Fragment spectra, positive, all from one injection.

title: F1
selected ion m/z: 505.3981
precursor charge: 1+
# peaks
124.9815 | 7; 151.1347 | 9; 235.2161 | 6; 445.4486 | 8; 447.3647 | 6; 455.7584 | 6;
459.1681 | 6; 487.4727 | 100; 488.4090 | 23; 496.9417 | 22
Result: Best ion formula, uncertain: C30H53N2O4+. A better scan would help confirm this. RT 3724 s.

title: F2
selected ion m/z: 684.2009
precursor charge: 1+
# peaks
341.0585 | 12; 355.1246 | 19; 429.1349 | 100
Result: Likely siloxane background ion. A better scan would help confirm this. (p = 0.93). RT 3674 s.

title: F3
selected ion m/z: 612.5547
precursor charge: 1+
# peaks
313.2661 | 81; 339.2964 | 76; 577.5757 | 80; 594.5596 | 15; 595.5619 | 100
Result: Ion formula C37H74NO5+; adduct and structure open. A better scan would help confirm this. Much of the strong signal is not assigned to this ion. RT 3676 s.

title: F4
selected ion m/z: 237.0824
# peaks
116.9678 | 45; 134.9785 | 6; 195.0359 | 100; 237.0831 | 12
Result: Probably not a sample metabolite as such: calcium adduct ion, CaC8H21O3S+. (p = 0.93). RT 3722 s.

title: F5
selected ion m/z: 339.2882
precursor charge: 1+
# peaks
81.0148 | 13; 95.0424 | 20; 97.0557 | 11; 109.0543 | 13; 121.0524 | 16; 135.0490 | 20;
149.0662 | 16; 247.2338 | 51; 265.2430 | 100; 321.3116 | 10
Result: Best ion formula, uncertain: C21H39O3+. A better scan would help confirm this. RT 3685 s.

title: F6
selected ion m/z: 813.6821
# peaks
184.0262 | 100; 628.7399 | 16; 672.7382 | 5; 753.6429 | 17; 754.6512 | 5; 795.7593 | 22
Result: Ion formula C47H94N2O6P+; adduct and structure open. This ion alone may not settle the call. RT 3667 s.

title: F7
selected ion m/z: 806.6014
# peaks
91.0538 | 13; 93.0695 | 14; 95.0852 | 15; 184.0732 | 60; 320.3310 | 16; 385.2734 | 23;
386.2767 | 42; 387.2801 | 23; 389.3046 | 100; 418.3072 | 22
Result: Best ion formula, uncertain: C47H85NO7P+. (p = 0.80). RT 3638 s.
Peaks:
- 91.0538: C7H7+
- 93.0695: C7H9+
- 95.0852: C7H11+
- 184.0732: C5H15NO4P+
- 320.3310: C22H42N+
- 385.2734: C25H37O3+
- 389.3046: C25H41O3+
- 418.3072: C22H45NO4P+

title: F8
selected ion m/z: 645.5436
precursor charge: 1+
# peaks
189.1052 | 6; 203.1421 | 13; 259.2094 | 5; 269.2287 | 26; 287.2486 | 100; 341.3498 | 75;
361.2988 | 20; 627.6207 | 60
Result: Best ion formula, uncertain: C41H73O5+. A better scan would help confirm this. Much of the strong signal is not assigned to this ion. RT 3711 s.

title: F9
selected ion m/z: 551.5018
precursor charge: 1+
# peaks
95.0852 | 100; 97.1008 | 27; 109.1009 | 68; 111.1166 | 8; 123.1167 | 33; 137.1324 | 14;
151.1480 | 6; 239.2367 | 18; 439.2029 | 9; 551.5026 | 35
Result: Ion formula C35H67O4+; adduct and structure open. Likely class: Glycerolipids. (p = 1.00). RT 3664 s.
Peaks:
- 95.0852: C7H11+
- 97.1008: C7H13+
- 109.1009: C8H13+
- 111.1166: C8H15+
- 123.1167: C9H15+
- 137.1324: C10H17+
- 151.1480: C11H19+
- 239.2367: C16H31O+
- 551.5026: C35H67O4+ precursor

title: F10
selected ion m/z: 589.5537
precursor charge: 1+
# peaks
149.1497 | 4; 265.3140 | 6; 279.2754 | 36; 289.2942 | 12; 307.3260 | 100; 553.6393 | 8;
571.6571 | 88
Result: Ion formula C39H73O3+; adduct and structure open. A better scan would help confirm this. Much of the strong signal is not assigned to this ion. RT 3644 s.

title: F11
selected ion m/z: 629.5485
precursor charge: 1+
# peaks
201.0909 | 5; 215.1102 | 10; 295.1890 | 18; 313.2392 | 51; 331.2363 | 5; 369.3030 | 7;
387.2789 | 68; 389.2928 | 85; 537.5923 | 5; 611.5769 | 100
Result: Ion formula C41H73O4+; adduct and structure open. A better scan would help confirm this. Much of the strong signal is not assigned to this ion. RT 3714 s.

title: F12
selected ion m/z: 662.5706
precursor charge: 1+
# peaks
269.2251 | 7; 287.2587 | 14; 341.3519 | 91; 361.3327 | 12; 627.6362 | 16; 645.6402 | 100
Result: Best ion formula, uncertain: C41H76NO5+. This ion alone may not settle the call. Much of the strong signal is not assigned to this ion. RT 3707 s.

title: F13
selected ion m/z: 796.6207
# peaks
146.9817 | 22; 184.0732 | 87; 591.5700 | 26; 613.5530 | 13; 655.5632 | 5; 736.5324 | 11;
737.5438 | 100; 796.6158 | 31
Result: Best ion formula, uncertain: C44H88NNaO7P+. Likely class: Glycerophospholipids. (p = 0.80). RT 3690 s.
Peaks:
- 146.9817: C2H5NaO4P+
- 737.5438: C41H79NaO7P+ (loss of C3H9N)
- 796.6158: C44H88NNaO7P+ precursor

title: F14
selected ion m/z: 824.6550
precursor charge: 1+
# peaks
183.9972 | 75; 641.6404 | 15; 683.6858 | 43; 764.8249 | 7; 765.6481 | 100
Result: Best ion formula, uncertain: C48H91NO7P+. A better scan would help confirm this. RT 3669 s.

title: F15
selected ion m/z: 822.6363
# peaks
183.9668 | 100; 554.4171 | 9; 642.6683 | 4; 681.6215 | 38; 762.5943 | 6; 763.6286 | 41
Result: Best ion formula, uncertain: C48H89NO7P+. A better scan would help confirm this. Much of the strong signal is not assigned to this ion. RT 3672 s.

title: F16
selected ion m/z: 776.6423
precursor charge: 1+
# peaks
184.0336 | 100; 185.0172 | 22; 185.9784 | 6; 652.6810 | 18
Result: Best ion formula, uncertain: C44H89NO7P+. What was isolated is the M+2 isotope of that ion. RT 3753 s.

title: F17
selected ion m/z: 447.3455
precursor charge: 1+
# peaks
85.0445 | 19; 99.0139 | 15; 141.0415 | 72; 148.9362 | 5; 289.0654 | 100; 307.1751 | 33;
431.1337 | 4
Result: Best ion formula, uncertain: C28H47O4+. A better scan would help confirm this. Much of the strong signal is not assigned to this ion. RT 3676 s.

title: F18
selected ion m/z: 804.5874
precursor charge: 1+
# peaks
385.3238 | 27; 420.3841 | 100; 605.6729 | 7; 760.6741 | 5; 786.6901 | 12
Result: Ion formula C47H83NO7P+; adduct and structure open. Likely class: Glycerophospholipids. A better scan would help confirm this. (p = 0.98). RT 3642 s.
Peaks:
- 420.3841: C27H50NO2+

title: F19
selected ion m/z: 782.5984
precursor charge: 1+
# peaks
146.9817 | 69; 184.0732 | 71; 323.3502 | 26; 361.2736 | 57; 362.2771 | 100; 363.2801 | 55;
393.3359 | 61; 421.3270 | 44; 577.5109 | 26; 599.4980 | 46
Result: Not annotated. RT 3679 s.

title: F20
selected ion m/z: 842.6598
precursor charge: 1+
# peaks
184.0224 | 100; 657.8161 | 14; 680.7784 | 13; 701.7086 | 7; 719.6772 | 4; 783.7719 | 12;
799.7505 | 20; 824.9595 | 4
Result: Best ion formula, uncertain: C48H93NO8P+. A better scan would help confirm this. RT 3748 s.

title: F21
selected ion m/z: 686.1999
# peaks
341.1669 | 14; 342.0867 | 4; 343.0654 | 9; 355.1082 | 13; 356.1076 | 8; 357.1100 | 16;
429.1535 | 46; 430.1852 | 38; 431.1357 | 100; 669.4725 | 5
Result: Likely siloxane background ion. A better scan would help confirm this. (p = 0.93). RT 3675 s.

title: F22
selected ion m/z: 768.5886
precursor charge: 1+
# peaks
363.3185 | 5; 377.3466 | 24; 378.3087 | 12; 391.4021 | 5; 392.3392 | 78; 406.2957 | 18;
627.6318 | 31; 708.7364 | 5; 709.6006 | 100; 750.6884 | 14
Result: Best ion formula, uncertain: C44H83NO7P+. RT 3671 s.

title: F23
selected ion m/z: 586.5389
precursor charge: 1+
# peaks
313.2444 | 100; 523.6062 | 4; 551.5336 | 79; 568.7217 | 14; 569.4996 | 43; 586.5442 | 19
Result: Ion formula C35H72NO5+; adduct and structure open. A better scan would help confirm this. Much of the strong signal is not assigned to this ion. RT 3662 s.

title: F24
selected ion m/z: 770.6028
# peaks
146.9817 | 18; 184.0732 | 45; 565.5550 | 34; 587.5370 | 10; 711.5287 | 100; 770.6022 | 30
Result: Best ion formula, uncertain: C42H86NNaO7P+. Likely class: Glycerophospholipids. (p = 0.81). RT 3716 s.
Peaks:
- 146.9817: C2H5NaO4P+
- 565.5550: C37H73O3+
- 711.5287: C39H77NaO7P+ (loss of C3H9N)
- 770.6022: C42H86NNaO7P+ precursor

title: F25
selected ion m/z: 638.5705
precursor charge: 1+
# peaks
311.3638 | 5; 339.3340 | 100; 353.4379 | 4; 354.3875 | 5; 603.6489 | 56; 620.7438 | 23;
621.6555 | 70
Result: Ion formula C39H76NO5+; adduct and structure open. A better scan would help confirm this. Much of the strong signal is not assigned to this ion. RT 3697 s.

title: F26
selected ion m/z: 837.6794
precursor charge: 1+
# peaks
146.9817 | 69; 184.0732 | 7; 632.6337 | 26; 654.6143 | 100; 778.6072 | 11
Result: Likely the lipid SM 42:1;O2 (C47H95N2O6P, [M+Na]+). (p = 0.81). RT 3741 s.
Peaks:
- 146.9817: C2H5NaO4P+
- 632.6337: C42H82NO2+
- 778.6072: C44H86NNaO6P+ (loss of C3H9N)

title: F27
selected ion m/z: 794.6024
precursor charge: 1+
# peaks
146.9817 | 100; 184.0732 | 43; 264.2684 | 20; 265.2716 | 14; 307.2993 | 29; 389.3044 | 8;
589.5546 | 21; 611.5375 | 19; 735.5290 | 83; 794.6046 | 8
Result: Tentatively the lipid PC O-36:2 (C44H86NO7P, [M+Na]+). (p = 0.65). RT 3684 s.
Peaks:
- 146.9817: C2H5NaO4P+
- 264.2684: C18H34N+
- 307.2993: C21H39O+
- 389.3044: C25H41O3+
- 589.5546: C39H73O3+
- 735.5290: C41H77NaO7P+ (loss of C3H9N)
- 794.6046: C44H86NNaO7P+ precursor

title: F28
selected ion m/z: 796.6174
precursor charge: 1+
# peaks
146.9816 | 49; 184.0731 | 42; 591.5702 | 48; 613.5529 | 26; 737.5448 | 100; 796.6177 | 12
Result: Best ion formula, uncertain: C44H88NNaO7P+. Likely class: Glycerophospholipids. (p = 0.80). RT 3754 s.
Peaks:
- 146.9816: C2H5NaO4P+
- 591.5702: C39H75O3+
- 737.5448: C41H79NaO7P+ (loss of C3H9N)
- 796.6177: C44H88NNaO7P+ precursor

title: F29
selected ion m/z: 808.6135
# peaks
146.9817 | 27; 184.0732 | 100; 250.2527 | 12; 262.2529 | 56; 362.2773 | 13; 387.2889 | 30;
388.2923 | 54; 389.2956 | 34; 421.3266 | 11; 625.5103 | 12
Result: Unknown. RT 3691 s.

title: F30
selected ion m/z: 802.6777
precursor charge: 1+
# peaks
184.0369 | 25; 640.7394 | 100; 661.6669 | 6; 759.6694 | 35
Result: Best ion formula, uncertain: C46H92NO9+. A better scan would help confirm this. Much of the strong signal is not assigned to this ion. RT 3689 s.

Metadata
Organism: Homo sapiens
Instrument: LTQ Orbitrap Velos
Preparation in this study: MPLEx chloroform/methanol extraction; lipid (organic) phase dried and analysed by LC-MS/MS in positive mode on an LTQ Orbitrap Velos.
Treatment: MERS-CoV delta35 mutant infection
Time: 0 hours
Method: lipidomics, positive mode
Material: Calu-3 2B4 cells
Study: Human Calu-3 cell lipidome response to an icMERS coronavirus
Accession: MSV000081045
